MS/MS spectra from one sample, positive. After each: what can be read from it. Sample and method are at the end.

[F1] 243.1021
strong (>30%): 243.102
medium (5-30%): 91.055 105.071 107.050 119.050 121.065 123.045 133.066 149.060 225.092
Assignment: [M+H]+ of C15H14O3; probably Pinostilbene, COc1cc(O)cc(C=Cc2ccc(O)cc2)c1 or a near isomer. Class: Stilbenes. (p = 0.78). Retention 1012 s.
Candidates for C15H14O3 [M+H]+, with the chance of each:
Pinostilbene, COc1cc(O)cc(C=Cc2ccc(O)cc2)c1: 18%
3-[2-(2-hydroxyphenyl)ethenyl]-5-methoxyphenol, COc1cc(O)cc(C=Cc2ccccc2O)c1: 11%
Desoxyrhapontigenin, COc1ccc(C=Cc2cc(O)cc(O)c2)cc1: 5%
3-[(E)-2-(3-hydroxyphenyl)ethenyl]-5-methoxyphenol, COc1cc(O)cc(C=Cc2cccc(O)c2)c1: 3%
not listed: 63%
Fragment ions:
91.055 = C7H7+
105.071 = C8H9+
107.050 = C7H7O+
119.050 = C8H7O+
121.065 = C8H9O+
123.045 = C7H7O2+
133.066 = C9H9O+
149.060 = C9H9O2+ (loss of C6H6O)
225.092 = C15H13O2+ (loss of H2O)
243.102 = precursor

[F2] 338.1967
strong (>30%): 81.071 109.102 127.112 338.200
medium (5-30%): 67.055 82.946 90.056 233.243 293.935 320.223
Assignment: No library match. Formula candidates: C18H28NO5+ 0.70. Assuming C18H28NO5+: fragment formulas: 127.112 C8H15O+, 109.102 C8H13+, 90.056 C3H8NO2+, 81.071 C6H9+, 67.055 C5H7+. Retention 1012 s.

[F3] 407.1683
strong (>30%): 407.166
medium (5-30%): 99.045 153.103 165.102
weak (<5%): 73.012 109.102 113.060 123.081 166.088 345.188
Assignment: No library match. No formula scored well. Fragments with one fitting formula: 166.088 C9H12NO2+, 153.103 C8H13N2O+, 123.081 C8H11O+, 113.060 C6H9O2+, 99.045 C5H7O2+. Retention 1014 s.

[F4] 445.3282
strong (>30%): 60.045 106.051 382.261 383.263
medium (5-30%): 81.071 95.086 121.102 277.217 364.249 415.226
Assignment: Ion formula probably C23H45N2O6+. (p = 0.64). Retention 1015 s.
Fragment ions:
60.045 = C2H6NO+
81.071 = C6H9+
95.086 = C7H11+
106.051 = C3H8NO3+
121.102 = C9H13+
382.261 = C21H36NO5+ (loss of C2H9NO)

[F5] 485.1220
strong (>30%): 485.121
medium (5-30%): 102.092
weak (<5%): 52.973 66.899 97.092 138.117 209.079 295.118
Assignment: Ion formula C23H26KO9+; adduct and structure open. Another ion of the same compound would help confirm this. Retention 1015 s.

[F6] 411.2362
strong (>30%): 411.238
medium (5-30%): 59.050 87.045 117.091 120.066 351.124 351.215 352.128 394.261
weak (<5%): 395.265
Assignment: Ion C20H36NaO7+, likely [M+Na]+ of C20H36O7; structure open. (p = 0.88). Retention 1015 s.
Fragment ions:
59.050 = C3H7O+
87.045 = C4H7O2+
117.091 = C6H13O2+
351.215 = C18H32NaO5+ (loss of C2H4O2)
411.238 = precursor

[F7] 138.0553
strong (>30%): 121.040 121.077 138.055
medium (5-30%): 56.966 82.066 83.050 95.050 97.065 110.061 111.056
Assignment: Ion formula probably C7H8NO2+. Some main peaks are unassigned, so the spectrum may be mixed. Retention 1016 s.

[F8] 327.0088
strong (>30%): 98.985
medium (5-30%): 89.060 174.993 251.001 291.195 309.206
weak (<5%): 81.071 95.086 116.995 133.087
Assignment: Ion formula probably C9H19Cl3O4P+. Retention 1016 s.

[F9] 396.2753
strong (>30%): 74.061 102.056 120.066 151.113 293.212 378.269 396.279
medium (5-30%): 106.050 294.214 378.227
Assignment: Ion C22H38NO5+, likely [M+H]+ of C22H37NO5; structure open. (p = 0.89). Retention 1017 s.
Fragment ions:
74.061 = C3H8NO+
102.056 = C4H8NO2+
106.050 = C3H8NO3+
120.066 = C4H10NO3+
151.113 = C10H15O+
293.212 = C18H29O3+
396.279 = precursor

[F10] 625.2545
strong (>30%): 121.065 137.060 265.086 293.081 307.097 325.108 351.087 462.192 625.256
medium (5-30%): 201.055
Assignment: [M+H]+ of C36H36N2O8; best candidate, uncertain: Grossamide or its isomer, COc1cc(C2Oc3c(OC)cc(C=CC(=O)NCCc4ccc(O)cc4)cc3C2C(=O)NCCc2ccc(O)cc2)ccc1O. (p = 0.53). Retention 1017 s.
Candidates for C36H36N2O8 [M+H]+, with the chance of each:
Grossamide or its isomer, COc1cc(C2Oc3c(OC)cc(C=CC(=O)NCCc4ccc(O)cc4)cc3C2C(=O)NCCc2ccc(O)cc2)ccc1O: 53%
COc1cc(C=C(C(=O)NCCc2ccc(O)cc2)C(=Cc2ccc(O)c(OC)c2)C(=O)NCCc2ccc(O)cc2)ccc1O: 3%
not listed: 44%
Fragment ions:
121.065 = C8H9O+
137.060 = C8H9O2+
201.055 = C12H9O3+
265.086 = C17H13O3+
307.097 = C19H15O4+
325.108 = C19H17O5+
351.087 = C20H15O6+
462.192 = C27H28NO6+
625.256 = precursor

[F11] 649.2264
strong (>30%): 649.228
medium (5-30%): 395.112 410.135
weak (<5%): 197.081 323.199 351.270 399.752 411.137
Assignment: Ion formula probably C33H38NaO12+. (p = 0.68). Retention 1019 s.
Fragment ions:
197.081 = C10H13O4+
323.199 = C20H28NaO2+
351.270 = C25H35O+
395.112 = C20H20NaO7+
410.135 = C21H23NaO7+•
649.228 = precursor

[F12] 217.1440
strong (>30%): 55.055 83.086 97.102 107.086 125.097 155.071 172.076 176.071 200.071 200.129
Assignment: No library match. No formula scored well. Fragments with one fitting formula: 125.097 C8H13O+, 97.102 C7H13+, 83.086 C6H11+. Retention 1020 s.

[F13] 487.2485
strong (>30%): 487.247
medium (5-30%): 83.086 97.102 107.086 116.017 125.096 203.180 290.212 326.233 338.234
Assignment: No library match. No formula scored well. Fragments with one fitting formula: 125.096 C8H13O+, 107.086 C8H11+, 97.102 C7H13+, 83.086 C6H11+. Retention 1020 s.

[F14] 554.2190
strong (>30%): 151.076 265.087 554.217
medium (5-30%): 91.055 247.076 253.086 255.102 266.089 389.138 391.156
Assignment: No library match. No formula scored well. Fragments with one fitting formula: 91.055 C7H7+. Retention 1021 s.

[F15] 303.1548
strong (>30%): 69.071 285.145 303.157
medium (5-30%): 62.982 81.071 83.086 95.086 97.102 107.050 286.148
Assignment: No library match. Formula candidates: C13H23N2O6+ 0.80. The first would be C13H22N2O6 as [M+H]+. Assuming C13H23N2O6+: fragment formulas: 285.145 C13H21N2O5+, 107.050 C7H7O+, 97.102 C7H13+, 95.086 C7H11+, 83.086 C6H11+, 81.071 C6H9+, 69.071 C5H9+. Precursor loses H2O to 285.145. Retention 1021 s.

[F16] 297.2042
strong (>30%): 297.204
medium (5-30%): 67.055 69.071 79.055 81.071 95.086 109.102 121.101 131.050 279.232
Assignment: Ion C15H30NaO4+, likely [M+Na]+ of C15H30O4; structure open. (p = 0.86). Retention 1022 s.
Fragment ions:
67.055 = C5H7+
69.071 = C5H9+
79.055 = C6H7+
81.071 = C6H9+
95.086 = C7H11+
109.102 = C8H13+
121.101 = C9H13+
297.204 = precursor

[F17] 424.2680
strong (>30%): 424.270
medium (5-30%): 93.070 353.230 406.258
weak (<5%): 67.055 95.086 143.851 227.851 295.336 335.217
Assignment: Ion formula probably C21H39NNaO6+. (p = 0.59). Retention 1022 s.
Fragment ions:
67.055 = C5H7+
93.070 = C7H9+
95.086 = C7H11+
406.258 = C21H37NNaO5+ (loss of H2O)
424.270 = precursor

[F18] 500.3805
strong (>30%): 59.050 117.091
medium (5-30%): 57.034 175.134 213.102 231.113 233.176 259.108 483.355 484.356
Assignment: [M+NH4]+ of C24H50O9; best candidate, uncertain: PPG (8), CC(O)COC(C)COC(C)COC(C)COC(C)COC(C)COC(C)COC(C)CO. Class: Organooxygen compounds. (p = 0.69). Retention 1022 s.
Candidates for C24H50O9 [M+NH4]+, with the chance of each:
PPG (8), CC(O)COC(C)COC(C)COC(C)COC(C)COC(C)COC(C)COC(C)CO: 69%
CC(O)COC(C)COC(C)COC(C)COCC(C)OCC(C)OCC(C)OCC(C)O: 6%
not listed: 25%
Fragment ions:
57.034 = C3H5O+
59.050 = C3H7O+
117.091 = C6H13O2+
175.134 = C9H19O3+
233.176 = C12H25O4+
483.355 = C24H51O9+ (loss of NH3)

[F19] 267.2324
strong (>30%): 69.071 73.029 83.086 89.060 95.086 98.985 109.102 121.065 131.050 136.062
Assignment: Ion C17H31O2+, likely [M+H]+ of C17H30O2; structure open. (p = 0.97). Retention 1022 s.
Candidates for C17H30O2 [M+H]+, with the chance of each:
Hydroprene, CCOC(=O)C=C(C)C=CCC(C)CCCC(C)C: 26%
1-oxacyclooctadec-3-en-2-one, O=C1C=CCCCCCCCCCCCCCCO1 (in silico): 3%
not listed: 71%
Fragment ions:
69.071 = C5H9+
73.029 = C3H5O2+
83.086 = C6H11+
95.086 = C7H11+
109.102 = C8H13+
121.065 = C8H9O+

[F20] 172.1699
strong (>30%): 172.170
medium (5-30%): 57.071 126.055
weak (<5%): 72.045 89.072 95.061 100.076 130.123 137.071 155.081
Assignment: [M+H]+ of C10H21NO; a weak lead is N,N-Dimethyloctanamide, CCCCCCCC(=O)N(C)C or something close to it. (p = 0.54). Retention 1024 s.
Candidates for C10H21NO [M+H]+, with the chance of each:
N,N-Dimethyloctanamide, CCCCCCCC(=O)N(C)C: 38%
not listed: 62%
Fragment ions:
57.071 = C4H9+
72.045 = C3H6NO+
100.076 = C5H10NO+ (loss of C5H12)
130.123 = C7H16NO+ (loss of C3H6)
172.170 = precursor

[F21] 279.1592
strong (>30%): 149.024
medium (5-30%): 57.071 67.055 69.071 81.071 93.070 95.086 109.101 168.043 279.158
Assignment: Ion C16H23O4+, likely [M+H]+ of C16H22O4; structure open. Class: Benzene and substituted derivatives. (p = 0.94). Retention 1025 s.
Candidates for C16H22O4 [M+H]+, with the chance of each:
Dibutyl phthalate, CCCCOC(=O)c1ccccc1C(=O)OCCCC: 30%
Diisobutyl phthalate, CC(C)COC(=O)c1ccccc1C(=O)OCC(C)C: 8%
not listed: 62%
Fragment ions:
57.071 = C4H9+
67.055 = C5H7+
69.071 = C5H9+
81.071 = C6H9+
93.070 = C7H9+
95.086 = C7H11+
109.101 = C8H13+
149.024 = C8H5O3+
279.158 = precursor

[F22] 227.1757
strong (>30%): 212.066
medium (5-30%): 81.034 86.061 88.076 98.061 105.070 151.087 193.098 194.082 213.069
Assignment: Ion formula C12H23N2O2+; adduct and structure open. This scan alone may not settle the call. Some main peaks are unassigned, so the spectrum may be mixed. Retention 1025 s.

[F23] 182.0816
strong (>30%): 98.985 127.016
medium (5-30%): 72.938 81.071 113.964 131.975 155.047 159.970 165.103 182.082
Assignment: Ion formula probably C9H12NO3+. The call may need more than this one scan. Some main peaks are unassigned, so the spectrum may be mixed. Retention 1026 s.

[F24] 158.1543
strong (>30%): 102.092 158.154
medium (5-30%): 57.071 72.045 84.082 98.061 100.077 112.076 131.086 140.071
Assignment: Ion C9H20NO+, likely [M+H]+ of C9H19NO; structure open. (p = 0.79). Retention 1026 s.
Candidates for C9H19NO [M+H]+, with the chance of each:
N-nonan-3-ylidenehydroxylamine, CCCCCCC(CC)=NO: 14%
not listed: 86%
Fragment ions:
57.071 = C4H9+
72.045 = C3H6NO+ (loss of C6H14)
84.082 = C5H10N+ (loss of C4H10O)
100.077 = C5H10NO+ (loss of C4H10)
102.092 = C5H12NO+ (loss of C4H8)
158.154 = precursor

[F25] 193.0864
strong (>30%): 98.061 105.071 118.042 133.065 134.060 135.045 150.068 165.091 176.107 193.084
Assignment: Ion C11H13O3+, likely [M+H]+ of C11H12O3; structure open. (p = 0.74). Retention 1027 s.
Fragment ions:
105.071 = C8H9+ (loss of C3H4O3)
118.042 = C8H6O+•
133.065 = C9H9O+ (loss of C2H4O2)
135.045 = C8H7O2+ (loss of C3H6O)
150.068 = C9H10O2+•
165.091 = C10H13O2+ (loss of CO)

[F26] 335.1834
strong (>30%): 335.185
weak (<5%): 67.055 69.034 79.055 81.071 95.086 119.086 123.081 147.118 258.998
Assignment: Ion formula probably C17H28NaO5+. Another ion of the same compound would help confirm this. (p = 0.89). Retention 1028 s.
Fragment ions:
67.055 = C5H7+
69.034 = C4H5O+
79.055 = C6H7+
81.071 = C6H9+
95.086 = C7H11+
119.086 = C9H11+
123.081 = C8H11O+
147.118 = C11H15+
335.185 = precursor

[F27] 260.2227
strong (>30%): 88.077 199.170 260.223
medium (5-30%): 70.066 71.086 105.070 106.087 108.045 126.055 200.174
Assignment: Ion C14H30NO3+, likely [M+H]+ of C14H29NO3; structure open. Class: Fatty Acyls. (p = 0.97). Retention 1028 s.
Candidates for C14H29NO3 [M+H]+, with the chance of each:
N,N-bis(2-hydroxyethyl)decanamide, CCCCCCCCCC(=O)N(CCO)CCO: 30%
2-(2-hydroxyethylamino)ethyl decanoate, CCCCCCCCCC(=O)OCCNCCO: 12%
not listed: 58%
Fragment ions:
70.066 = C4H8N+
71.086 = C5H11+
88.077 = C4H10NO+
105.070 = C8H9+
106.087 = C4H12NO2+
199.170 = C12H23O2+ (loss of C2H7NO)
260.223 = precursor

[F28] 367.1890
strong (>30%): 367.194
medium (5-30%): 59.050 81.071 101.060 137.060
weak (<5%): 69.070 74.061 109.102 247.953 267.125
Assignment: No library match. No formula scored well. Fragments with one fitting formula: 101.060 C5H9O2+, 81.071 C6H9+, 74.061 C3H8NO+, 69.070 C5H9+, 59.050 C3H7O+. Retention 1029 s.

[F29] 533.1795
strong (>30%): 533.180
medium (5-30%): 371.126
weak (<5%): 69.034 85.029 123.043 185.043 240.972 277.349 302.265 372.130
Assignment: Ion formula probably C28H30NaO9+. (p = 0.68). Retention 1029 s.
Fragment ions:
123.043 = C5H8NaO2+
185.043 = C6H10NaO5+
371.126 = C22H20NaO4+
533.180 = precursor

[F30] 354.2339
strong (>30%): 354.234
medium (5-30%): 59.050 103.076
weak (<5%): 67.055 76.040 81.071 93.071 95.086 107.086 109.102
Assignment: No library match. No formula scored well. Fragments with one fitting formula: 109.102 C8H13+, 103.076 C5H11O2+, 95.086 C7H11+, 93.071 C7H9+, 81.071 C6H9+, 67.055 C5H7+, 59.050 C3H7O+. Retention 1031 s.

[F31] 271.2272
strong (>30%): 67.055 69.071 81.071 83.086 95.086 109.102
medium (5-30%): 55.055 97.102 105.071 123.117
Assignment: Ion C16H31O3+, likely [M+H]+ of C16H30O3; structure open. Class: Fatty Acyls. (p = 0.87). Retention 1031 s.
Fragment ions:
55.055 = C4H7+
67.055 = C5H7+
69.071 = C5H9+
81.071 = C6H9+
83.086 = C6H11+
95.086 = C7H11+
97.102 = C7H13+
105.071 = C8H9+
109.102 = C8H13+
123.117 = C9H15+

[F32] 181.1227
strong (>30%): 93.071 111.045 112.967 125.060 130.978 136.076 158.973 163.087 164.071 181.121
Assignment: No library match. No formula scored well. Precursor loses C4H8 to 125.060. Fragments with one fitting formula: 136.076 C8H10NO+, 125.060 C7H9O2+, 111.045 C6H7O2+, 93.071 C7H9+. Commonly read as 136.076 (tyrosine immonium), though other structures fit. Retention 1031 s.

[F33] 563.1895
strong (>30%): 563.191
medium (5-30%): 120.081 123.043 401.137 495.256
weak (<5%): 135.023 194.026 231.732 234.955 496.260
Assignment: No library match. No formula scored well. Precursor loses C6H10O5 to 401.137. Fragments with one fitting formula: 120.081 C8H10N+. Commonly read as 120.081 (phenylalanine immonium), though other structures fit. Retention 1032 s.

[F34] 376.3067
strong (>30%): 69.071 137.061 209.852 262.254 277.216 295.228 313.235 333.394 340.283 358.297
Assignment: Ion formula probably C20H42NO5+. (p = 0.81). Retention 1033 s.
Fragment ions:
69.071 = C5H9+
137.061 = C8H9O2+
262.254 = C18H32N+
295.228 = C18H31O3+ (loss of C2H11NO2)
358.297 = C20H40NO4+ (loss of H2O)

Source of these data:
Organism or sample type: Cyrtopodium glutiniferum
Instrument: Q Exactive Plus
Preparation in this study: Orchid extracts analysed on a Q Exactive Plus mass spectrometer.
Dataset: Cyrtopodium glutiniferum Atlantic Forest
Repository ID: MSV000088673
